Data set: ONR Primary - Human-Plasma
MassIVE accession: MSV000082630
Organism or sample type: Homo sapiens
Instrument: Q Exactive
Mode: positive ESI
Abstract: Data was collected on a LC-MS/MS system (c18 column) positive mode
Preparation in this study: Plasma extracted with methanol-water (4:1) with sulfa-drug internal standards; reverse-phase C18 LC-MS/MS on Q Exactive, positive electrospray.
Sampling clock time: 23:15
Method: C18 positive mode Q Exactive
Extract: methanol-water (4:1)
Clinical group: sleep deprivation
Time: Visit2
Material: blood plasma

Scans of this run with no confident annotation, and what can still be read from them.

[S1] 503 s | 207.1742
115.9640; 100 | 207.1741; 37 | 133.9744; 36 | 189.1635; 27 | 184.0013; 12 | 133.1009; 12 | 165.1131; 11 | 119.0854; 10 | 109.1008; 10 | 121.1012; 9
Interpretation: Ion C14H23O+, likely [M+H]+ of C14H22O; structure open. Much of the strong signal is not assigned to this ion.

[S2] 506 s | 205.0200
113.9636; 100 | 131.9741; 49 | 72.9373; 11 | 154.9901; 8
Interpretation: Reads as inorganic or metal-containing ion. Confidence 0.80.

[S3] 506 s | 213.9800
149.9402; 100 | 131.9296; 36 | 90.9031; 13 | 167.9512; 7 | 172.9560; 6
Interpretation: Reads as inorganic or metal-containing ion. Confidence 0.80.

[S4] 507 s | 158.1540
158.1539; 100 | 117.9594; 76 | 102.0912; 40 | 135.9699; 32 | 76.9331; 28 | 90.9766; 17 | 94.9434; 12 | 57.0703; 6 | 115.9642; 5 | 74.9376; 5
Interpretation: Ion C9H20NO+, likely [M+H]+ of C9H19NO; structure open.

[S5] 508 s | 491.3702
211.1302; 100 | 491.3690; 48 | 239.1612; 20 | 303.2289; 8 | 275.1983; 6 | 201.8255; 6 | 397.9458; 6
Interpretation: Ranked ion formulas (unconfirmed): C28H52NaO5+ (score 0.09, explains 80%). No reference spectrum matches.

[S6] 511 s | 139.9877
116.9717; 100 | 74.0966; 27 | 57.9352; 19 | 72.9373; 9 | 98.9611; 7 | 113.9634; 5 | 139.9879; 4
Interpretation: Reads as inorganic or metal-containing ion. A better scan would help confirm this. Confidence 0.78.

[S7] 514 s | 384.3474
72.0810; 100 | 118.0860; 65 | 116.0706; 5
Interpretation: Tentatively 2-(octadecanoylamino)pentanoic acid, CCCCCCCCCCCCCCCCCC(=O)NC(CCC)C(=O)O or a related isomer (C23H45NO3, [M+H]+). Class: Carboxylic acids and derivatives. Confidence 0.68.
Assigned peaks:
  118.0860 = C5H12NO2+
  116.0706 = C5H10NO2+
  72.0810 = C4H10N+
Candidates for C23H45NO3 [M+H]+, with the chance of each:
  2-(octadecanoylamino)pentanoic acid, CCCCCCCCCCCCCCCCCC(=O)NC(CCC)C(=O)O (68%)
  N-Stearoyl valine, CCCCCCCCCCCCCCCCCC(=O)NC(C(=O)O)C(C)C (8%)
  not listed (24%)

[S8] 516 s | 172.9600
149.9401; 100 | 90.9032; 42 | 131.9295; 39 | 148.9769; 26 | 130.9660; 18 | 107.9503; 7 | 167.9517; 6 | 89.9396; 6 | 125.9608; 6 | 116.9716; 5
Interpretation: Reads as inorganic or metal-containing ion. Confidence 0.80.

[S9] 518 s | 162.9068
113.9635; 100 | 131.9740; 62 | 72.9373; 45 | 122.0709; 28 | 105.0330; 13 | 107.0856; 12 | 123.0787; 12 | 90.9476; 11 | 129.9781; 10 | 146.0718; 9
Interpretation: Reads as inorganic or metal-containing ion. Confidence 0.80.

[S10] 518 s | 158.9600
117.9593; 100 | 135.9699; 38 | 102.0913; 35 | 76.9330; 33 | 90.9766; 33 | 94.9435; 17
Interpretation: Reads as inorganic or metal-containing ion. Confidence 0.80.

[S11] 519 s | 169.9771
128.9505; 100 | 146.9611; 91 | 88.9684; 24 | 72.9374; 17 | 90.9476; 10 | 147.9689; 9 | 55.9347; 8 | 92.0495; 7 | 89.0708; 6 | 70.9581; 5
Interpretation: Reads as inorganic or metal-containing ion. Confidence 0.80.

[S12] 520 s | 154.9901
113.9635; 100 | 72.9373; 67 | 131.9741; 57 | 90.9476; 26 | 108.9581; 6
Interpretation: Reads as inorganic or metal-containing ion. Confidence 0.80.

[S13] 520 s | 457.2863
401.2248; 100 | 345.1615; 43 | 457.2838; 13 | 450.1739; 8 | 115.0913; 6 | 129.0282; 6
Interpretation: Tentative composition C28H42O3P+. A better scan would help confirm this. Confidence 0.69.
Assigned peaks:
  457.2838 = C28H42O3P+ precursor
  401.2248 = C24H34O3P+
  345.1615 = C20H26O3P+
Candidates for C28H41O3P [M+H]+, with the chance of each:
  CC(C)(C)c1cc(C(C)(C)C)c2op(O)oc3c(C(C)(C)C)cc(C(C)(C)C)cc3c2c1 (17%)
  not listed (83%)

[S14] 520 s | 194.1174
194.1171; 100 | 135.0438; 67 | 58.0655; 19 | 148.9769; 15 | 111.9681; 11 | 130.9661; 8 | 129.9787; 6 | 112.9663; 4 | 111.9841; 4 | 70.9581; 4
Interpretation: Tentatively (4-carboxyphenyl)methyl-trimethylazanium, C[N+](C)(C)Cc1ccc(C(=O)O)cc1 (C11H16NO2, [M]+). Confidence 0.53.
Assigned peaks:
  194.1171 = C11H16NO2+ precursor
  135.0438 = C8H7O2+
  58.0655 = C3H8N+
Candidates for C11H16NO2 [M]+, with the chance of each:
  (4-carboxyphenyl)methyl-trimethylazanium, C[N+](C)(C)Cc1ccc(C(=O)O)cc1 (53%)
  not listed (47%)

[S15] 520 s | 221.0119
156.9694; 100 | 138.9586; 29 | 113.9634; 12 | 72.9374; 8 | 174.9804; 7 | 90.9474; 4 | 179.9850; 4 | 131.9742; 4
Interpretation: Reads as inorganic or metal-containing ion. Confidence 0.80.

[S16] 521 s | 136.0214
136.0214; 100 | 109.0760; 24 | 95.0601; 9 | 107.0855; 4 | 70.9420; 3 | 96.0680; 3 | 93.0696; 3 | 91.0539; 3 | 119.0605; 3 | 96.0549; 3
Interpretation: No formula scored well. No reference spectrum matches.

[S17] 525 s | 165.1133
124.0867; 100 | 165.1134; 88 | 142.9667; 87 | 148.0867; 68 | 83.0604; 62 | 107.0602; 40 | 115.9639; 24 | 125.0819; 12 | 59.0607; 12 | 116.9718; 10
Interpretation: Tentative composition C8H13N4+. Confidence 0.80.
Assigned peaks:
  165.1134 = C8H13N4+ precursor
  148.0867 = C8H10N3+
  125.0819 = C5H9N4+
  124.0867 = C6H10N3+
  107.0602 = C6H7N2+
  83.0604 = C4H7N2+
  59.0607 = C2H7N2+

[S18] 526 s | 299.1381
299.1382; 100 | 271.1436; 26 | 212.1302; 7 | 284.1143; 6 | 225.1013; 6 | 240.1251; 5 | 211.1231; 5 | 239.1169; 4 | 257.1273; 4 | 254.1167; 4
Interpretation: Tentative composition C17H19N2O3+. A better scan would help confirm this. Confidence 0.78.
Assigned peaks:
  299.1382 = C17H19N2O3+ precursor
  284.1143 = C16H16N2O3+•
  271.1436 = C16H19N2O2+
  257.1273 = C15H17N2O2+
  254.1167 = C16H16NO2+
  240.1251 = C15H16N2O+•
  239.1169 = C15H15N2O+
  225.1013 = C14H13N2O+
  212.1302 = C14H16N2+•
  211.1231 = C14H15N2+

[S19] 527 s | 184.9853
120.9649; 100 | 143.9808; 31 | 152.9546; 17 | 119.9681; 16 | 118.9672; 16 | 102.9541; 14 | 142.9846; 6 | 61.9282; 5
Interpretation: Reads as inorganic or metal-containing ion. Confidence 0.80.

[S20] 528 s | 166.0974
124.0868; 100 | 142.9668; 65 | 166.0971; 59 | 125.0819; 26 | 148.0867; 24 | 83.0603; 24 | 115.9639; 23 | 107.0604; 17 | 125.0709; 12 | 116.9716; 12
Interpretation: Ion C8H12N3O+, likely [M+H]+ of C8H11N3O; structure open. Confidence 0.81.
Assigned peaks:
  166.0971 = C8H12N3O+ precursor
  148.0867 = C8H10N3+
  125.0709 = C6H9N2O+
  124.0868 = C6H10N3+
  107.0604 = C6H7N2+
  83.0603 = C4H7N2+

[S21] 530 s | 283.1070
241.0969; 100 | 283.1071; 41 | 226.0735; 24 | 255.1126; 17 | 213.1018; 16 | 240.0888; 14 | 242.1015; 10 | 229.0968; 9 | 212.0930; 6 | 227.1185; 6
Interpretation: Ion C16H15N2O3+, likely [M+H]+ of C16H14N2O3; structure open. A better scan would help confirm this. Confidence 0.70.
Assigned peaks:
  283.1071 = C16H15N2O3+ precursor
  255.1126 = C15H15N2O2+
  241.0969 = C14H13N2O2+
  240.0888 = C14H12N2O2+•
  229.0968 = C13H13N2O2+
  227.1185 = C14H15N2O+
  226.0735 = C13H10N2O2+•
  213.1018 = C13H13N2O+

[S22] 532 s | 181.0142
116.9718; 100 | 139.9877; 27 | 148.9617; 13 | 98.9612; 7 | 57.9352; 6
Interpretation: Reads as inorganic or metal-containing ion. Confidence 0.80.

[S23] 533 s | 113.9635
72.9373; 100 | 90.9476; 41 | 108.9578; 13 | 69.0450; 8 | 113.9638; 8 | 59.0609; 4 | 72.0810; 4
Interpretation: Probably not a sample metabolite as such: iron adduct ion, FeC2H4NO+. Confidence 0.97.

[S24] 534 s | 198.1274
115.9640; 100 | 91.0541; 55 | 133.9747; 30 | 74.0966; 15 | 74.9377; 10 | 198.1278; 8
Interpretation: Composition C14H16N+; not identified further. Much of the strong signal is not assigned to this ion.

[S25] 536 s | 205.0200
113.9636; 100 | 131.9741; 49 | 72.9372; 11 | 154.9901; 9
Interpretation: Reads as inorganic or metal-containing ion. Confidence 0.80.

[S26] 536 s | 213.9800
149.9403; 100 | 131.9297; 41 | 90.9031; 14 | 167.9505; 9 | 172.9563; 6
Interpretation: Reads as inorganic or metal-containing ion. Confidence 0.80.

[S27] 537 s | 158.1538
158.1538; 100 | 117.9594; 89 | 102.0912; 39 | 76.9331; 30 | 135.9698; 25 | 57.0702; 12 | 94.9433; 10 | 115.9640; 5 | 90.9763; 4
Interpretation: Ion C9H20NO+, likely [M+H]+ of C9H19NO; structure open.

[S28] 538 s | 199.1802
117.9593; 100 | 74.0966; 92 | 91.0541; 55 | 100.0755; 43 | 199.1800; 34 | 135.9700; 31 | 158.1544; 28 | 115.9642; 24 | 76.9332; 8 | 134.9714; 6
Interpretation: Ion C11H23N2O+, likely [M+H]+ of C11H22N2O; structure open. Class: Organic carbonic acids and derivatives. Confidence 0.95.
Assigned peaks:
  199.1800 = C11H23N2O+ precursor
  158.1544 = C9H20NO+
  100.0755 = C5H10NO+
  91.0541 = C7H7+
  74.0966 = C4H12N+
Candidates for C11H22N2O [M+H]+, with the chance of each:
  3-cyclohexyl-1,1-diethylurea, CCN(CC)C(=O)NC1CCCCC1 (38%)
  not listed (62%)

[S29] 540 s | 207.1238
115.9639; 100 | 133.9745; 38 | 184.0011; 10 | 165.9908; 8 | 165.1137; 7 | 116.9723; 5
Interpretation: Composition C10H15N4O+; not identified further. This ion alone may not settle the call. Much of the strong signal is not assigned to this ion.

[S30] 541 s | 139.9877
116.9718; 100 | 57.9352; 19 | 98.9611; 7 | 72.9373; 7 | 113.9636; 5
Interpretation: Probably not a sample metabolite as such: nickel adduct ion, NiC4H6N2+. Confidence 0.60.
